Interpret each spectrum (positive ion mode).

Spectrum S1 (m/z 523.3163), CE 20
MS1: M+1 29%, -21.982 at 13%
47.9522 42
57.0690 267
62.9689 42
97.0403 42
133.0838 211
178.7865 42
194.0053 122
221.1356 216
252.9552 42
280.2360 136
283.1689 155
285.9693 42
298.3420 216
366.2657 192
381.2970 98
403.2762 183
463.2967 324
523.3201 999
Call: Candidate ion formulas, none certain: C28H47N2O5S+ 0.11. Precursor loses C2H4O2 to 463.2967. Small ions: 97.0403 C4H5N2O+, 57.0690 C4H9+. RT 18.9 min.

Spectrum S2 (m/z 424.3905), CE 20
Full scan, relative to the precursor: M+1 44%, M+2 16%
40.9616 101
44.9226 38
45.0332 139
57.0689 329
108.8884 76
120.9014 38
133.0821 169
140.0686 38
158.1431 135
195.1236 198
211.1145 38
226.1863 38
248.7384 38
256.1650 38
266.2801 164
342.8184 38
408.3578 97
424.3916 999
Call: Small ions: 57.0689 C4H9+, 45.0332 C2H5O+. RT 18.9 min.

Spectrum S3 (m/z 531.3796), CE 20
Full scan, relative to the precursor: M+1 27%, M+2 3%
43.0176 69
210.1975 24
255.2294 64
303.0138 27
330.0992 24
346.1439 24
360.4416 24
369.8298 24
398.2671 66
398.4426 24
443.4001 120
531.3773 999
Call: Candidate ion formulas, none certain: C29H56O6P+ 0.20; C28H55N2O5S+ 0.14. Small ions: 43.0176 C2H3O+. RT 18.9 min.

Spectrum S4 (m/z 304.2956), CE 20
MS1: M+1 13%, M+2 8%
44.0506 601 [C2H6N+]
46.0352 296
57.0678 408 [C4H9+]
58.0642 673 [C3H8N+]
71.0847 622 [C5H11+]
71.9166 92
86.0304 622
87.1025 92
96.0488 92
101.1282 92
153.8949 92
180.9513 92
183.8104 92
212.2385 907 [C14H30N+ (C7H8 lost)]
242.0954 92
251.1187 92
263.2979 92
304.2965 999 [C21H38N+ precursor]
Call: [M]+ of C21H38N; a weak lead is Benzododecinium, CCCCCCCCCCCC[N+](C)(C)Cc1ccccc1 or something close to it. Class: Benzene and substituted derivatives. This scan alone may not settle the call. RT 18.9 min.
Possible structures for C21H38N [M]+ (probability): Benzododecinium, CCCCCCCCCCCC[N+](C)(C)Cc1ccccc1 (0.66) | benzyl-dimethyl-(2-methylundecyl)azanium, CCCCCCCCCC(C)C[N+](C)(C)Cc1ccccc1 (0.03) | none of these (0.31)

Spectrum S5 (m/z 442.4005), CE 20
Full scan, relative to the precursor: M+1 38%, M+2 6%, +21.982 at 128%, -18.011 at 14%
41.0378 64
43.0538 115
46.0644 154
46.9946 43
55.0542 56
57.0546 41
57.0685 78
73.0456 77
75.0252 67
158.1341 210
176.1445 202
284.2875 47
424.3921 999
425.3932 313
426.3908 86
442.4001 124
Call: Precursor loses H2O to 424.3921. Small ions: 57.0685 C4H9+, 55.0542 C4H7+, 46.0644 C2H8N+, 43.0538 C3H7+, 41.0378 C3H5+. RT 18.9 min.

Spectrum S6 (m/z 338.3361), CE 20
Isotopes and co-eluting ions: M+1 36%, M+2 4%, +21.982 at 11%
43.0536 495 [C3H7+]
57.0689 999 [C4H9+]
69.0689 904 [C5H9+]
97.1005 361 [C7H13+]
138.9547 86
139.1086 514
139.1460 561 [C10H19+]
154.9848 86
156.1394 95
176.0690 86
181.9739 95
191.1808 504
252.2431 466
261.0024 86
308.9937 86
321.3152 247 [C22H41O+ (NH3 lost)]
338.3369 619 [C22H44NO+ precursor]
Call: Best ion formula, uncertain: C22H44NO+. This scan alone may not settle the call. RT 18.9 min.

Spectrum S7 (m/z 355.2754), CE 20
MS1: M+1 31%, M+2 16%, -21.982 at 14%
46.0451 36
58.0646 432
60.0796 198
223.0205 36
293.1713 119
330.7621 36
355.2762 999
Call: Candidate ion formulas, none certain: C23H35N2O+ 0.09. Small ions: 60.0796 C3H10N+, 58.0646 C3H8N+. RT 18.9 min.

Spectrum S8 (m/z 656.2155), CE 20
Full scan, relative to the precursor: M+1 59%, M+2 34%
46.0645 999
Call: Candidate ion formulas, none certain: C29H38NO16+ 0.37. Small ions: 46.0645 C2H8N+. RT 18.9 min.

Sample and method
Species: Homo sapiens
Acquired on: Bruker TIMS tof MS
Material: urine
Extract: FASP filtrate
Sample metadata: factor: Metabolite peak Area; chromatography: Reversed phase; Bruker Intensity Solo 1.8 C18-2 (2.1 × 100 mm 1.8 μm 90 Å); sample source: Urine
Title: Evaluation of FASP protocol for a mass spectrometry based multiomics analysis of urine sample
